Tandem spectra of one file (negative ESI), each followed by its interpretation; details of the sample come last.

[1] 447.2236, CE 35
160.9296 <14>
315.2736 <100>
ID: Tentative composition C21H35O10-. This scan alone may not settle the call. Some main peaks are unassigned, so the spectrum may be mixed. Retention time: 50.8 min.

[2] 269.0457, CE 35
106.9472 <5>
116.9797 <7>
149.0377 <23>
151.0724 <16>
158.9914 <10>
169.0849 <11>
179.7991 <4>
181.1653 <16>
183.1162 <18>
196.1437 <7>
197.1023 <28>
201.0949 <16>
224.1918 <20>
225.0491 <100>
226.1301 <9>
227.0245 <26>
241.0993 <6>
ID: Tentative composition C15H9O5-. This scan alone may not settle the call. Some main peaks are unassigned, so the spectrum may be mixed. Retention time: 50.4 min.

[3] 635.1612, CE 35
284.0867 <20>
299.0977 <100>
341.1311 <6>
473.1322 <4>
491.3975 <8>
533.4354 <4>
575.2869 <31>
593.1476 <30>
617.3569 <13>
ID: Tentative composition C29H31O16-. Retention time: 50.9 min.
Peak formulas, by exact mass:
- 473.1322 = C20H25O13-
- 299.0977 = C10H19O10-

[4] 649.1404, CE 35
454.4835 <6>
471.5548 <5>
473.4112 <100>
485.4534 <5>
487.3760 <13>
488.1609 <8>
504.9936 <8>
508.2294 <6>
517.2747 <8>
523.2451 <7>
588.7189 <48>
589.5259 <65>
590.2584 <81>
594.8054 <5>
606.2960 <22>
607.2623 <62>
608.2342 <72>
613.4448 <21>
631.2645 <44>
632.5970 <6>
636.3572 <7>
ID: Tentative composition C29H29O17-. Some main peaks are unassigned, so the spectrum may be mixed. Retention time: 50.7 min.

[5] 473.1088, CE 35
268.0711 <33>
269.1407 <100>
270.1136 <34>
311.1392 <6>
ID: Tentative composition C23H21O11-. May be an in-source fragment. Some main peaks are unassigned, so the spectrum may be mixed. Retention time: 50.5 min.

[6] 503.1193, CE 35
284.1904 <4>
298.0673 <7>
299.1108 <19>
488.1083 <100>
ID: Tentative composition C24H23O12-. This scan alone may not settle the call. Some main peaks are unassigned, so the spectrum may be mixed. Retention time: 51.1 min.

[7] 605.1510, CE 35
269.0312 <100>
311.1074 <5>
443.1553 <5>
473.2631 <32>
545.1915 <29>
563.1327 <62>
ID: Tentative composition C28H29O15-. This scan alone may not settle the call. Some main peaks are unassigned, so the spectrum may be mixed. Retention time: 50.7 min.

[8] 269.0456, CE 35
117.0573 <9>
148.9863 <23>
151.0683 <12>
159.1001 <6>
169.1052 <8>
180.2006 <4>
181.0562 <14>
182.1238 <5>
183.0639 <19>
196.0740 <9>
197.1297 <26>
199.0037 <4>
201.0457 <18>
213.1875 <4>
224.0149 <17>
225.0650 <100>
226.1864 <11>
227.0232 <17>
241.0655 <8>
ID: Tentative composition C15H9O5-. This scan alone may not settle the call. Some main peaks are unassigned, so the spectrum may be mixed. Retention time: 50.9 min.

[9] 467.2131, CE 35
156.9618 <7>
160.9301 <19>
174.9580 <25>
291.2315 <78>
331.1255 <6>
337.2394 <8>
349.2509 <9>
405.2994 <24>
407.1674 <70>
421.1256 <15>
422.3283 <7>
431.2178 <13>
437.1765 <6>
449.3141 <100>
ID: Tentative composition C20H35O12-. Some main peaks are unassigned, so the spectrum may be mixed. Retention time: 50.2 min.

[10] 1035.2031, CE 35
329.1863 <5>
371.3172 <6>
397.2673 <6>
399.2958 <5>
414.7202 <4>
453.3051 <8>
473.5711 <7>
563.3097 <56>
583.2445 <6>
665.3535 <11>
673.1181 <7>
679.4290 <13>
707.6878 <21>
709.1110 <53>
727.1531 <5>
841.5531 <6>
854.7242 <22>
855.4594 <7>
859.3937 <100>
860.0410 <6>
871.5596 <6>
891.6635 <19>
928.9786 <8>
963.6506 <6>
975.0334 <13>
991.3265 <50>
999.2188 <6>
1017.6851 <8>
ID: Tentative composition C48H43O26-. Some main peaks are unassigned, so the spectrum may be mixed. Retention time: 51.0 min.

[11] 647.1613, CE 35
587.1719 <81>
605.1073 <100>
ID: Tentative composition C30H31O16-. This scan alone may not settle the call. Some main peaks are unassigned, so the spectrum may be mixed. Retention time: 50.8 min.

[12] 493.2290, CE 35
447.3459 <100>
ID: Tentative composition C22H37O12-. This ion alone may not settle the call. Some main peaks are unassigned, so the spectrum may be mixed. Retention time: 50.8 min.

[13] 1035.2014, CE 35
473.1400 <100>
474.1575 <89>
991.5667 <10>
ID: Tentative composition C48H43O26-. This scan alone may not settle the call. Retention time: 50.5 min.
Peak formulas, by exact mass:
- 473.1400 = C31H21O5-

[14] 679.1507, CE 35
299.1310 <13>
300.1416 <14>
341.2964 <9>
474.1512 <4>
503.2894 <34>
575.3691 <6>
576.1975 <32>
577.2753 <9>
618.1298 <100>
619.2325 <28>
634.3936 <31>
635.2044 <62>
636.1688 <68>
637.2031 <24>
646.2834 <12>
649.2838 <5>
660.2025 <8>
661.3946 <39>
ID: Tentative composition C30H31O18-. Some main peaks are unassigned, so the spectrum may be mixed. Retention time: 51.0 min.

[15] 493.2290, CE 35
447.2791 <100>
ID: Tentative composition C22H37O12-. This ion alone may not settle the call. Some main peaks are unassigned, so the spectrum may be mixed. Retention time: 50.8 min.

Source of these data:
Listed for the study as a whole: Petroselinum crispum, blank sample
Instrument: LTQ-FT (Thermo Fisher Scientific)
This injection: cultivar: Paramount; treatment: greenhouse grown; organism: Petroselinum crispum; tissue: shoot
Title: LC-MS analysis of parsley
